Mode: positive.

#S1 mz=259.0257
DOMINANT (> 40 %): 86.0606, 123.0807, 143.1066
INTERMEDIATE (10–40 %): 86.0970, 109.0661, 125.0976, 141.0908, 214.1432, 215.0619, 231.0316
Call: Losses from the precursor: CO to 231.0316. Formula: undetermined. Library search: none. Retention time: 1.2 min.

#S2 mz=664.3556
DOMINANT (> 40 %): 125.0963, 189.1120 [C9H17O4+], 227.1306 [C15H17NO+•]
INTERMEDIATE (10–40 %): 95.0496 [C6H7O+], 97.1017 [C7H13+], 227.1479, 397.2221 [C21H33O7+], 415.2316 [C21H35O8+], 441.2092, 611.3041 [C31H47O12+ (2 H2O + NH3 lost)]
Call: Best ion formula, uncertain: C31H54NO14+. Retention time: 4.4 min.

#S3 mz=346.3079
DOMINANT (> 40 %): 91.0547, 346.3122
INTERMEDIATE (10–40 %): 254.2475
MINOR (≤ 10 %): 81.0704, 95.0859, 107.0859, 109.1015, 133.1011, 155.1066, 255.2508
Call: Small ions: 133.1011 C10H13+, 109.1015 C8H13+, 107.0859 C8H11+, 95.0859 C7H11+, 91.0547 C7H7+, 81.0704 C6H9+. Often a marker: 91.0547 (benzyl or tropylium); isomers are possible. Formula: undetermined. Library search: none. Retention time: 4.7 min.

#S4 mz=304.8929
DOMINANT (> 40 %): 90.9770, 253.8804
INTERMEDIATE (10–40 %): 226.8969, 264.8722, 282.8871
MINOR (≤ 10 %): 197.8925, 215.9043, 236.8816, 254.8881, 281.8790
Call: Reads as inorganic or metal-containing ion. Retention time: 9.0 min.

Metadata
Listed for the study as a whole: Homo sapiens, environmental samples
Instrument: Orbitrap (Q-Exactive)
Study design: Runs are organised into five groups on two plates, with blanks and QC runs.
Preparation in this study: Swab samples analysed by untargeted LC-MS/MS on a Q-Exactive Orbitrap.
This injection: material: swab
